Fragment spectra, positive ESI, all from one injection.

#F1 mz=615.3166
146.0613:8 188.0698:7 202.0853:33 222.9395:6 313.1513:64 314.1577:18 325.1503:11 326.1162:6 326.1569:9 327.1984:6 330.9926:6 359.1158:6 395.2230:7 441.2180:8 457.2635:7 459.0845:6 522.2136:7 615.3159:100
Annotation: Best ion formula, uncertain: C33H44N4NaO6+. Class: Tetrapyrroles and derivatives. Estimated probability 0.56. Observed at 4.7 min.
Chance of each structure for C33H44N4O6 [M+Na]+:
  Urobilinogen, CCC1=C(C)C(Cc2[nH]c(Cc3[nH]c(CC4NC(=O)C(C)=C4CC)c(C)c3CCC(=O)O)c(CCC(=O)O)c2C)NC1=O: 47%
  none of these: 53%
Peaks:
  188.0698 C11H10NO2+
  202.0853 C12H12NO2+
  326.1569 C14H25NNaO6+
  327.1984 C13H28N4NaO4+
  457.2635 C24H38N2NaO5+ loss of C9H6N2O
  615.3159 precursor

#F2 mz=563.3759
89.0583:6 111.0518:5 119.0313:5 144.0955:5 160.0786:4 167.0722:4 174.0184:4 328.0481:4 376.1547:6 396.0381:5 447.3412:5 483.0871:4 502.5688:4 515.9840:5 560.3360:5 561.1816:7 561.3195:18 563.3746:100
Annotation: The ion is C27H56NaO10+. Another ion of the same compound would help confirm this. Observed at 4.7 min.

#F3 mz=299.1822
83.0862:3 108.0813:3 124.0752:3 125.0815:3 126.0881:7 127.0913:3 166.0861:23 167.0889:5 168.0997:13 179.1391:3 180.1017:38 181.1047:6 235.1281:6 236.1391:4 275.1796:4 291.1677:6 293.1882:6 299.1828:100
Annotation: The ion is C14H28NaO5+. Another ion of the same compound would help confirm this. Observed at 4.8 min.

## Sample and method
Organism: Homo sapiens
Instrument: maXis impact HD
Study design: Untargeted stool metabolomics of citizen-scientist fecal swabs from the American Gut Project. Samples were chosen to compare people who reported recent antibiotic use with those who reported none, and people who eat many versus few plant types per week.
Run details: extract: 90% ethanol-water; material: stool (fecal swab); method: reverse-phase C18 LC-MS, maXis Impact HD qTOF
Title: American Gut Phase 1 - Metabolomics
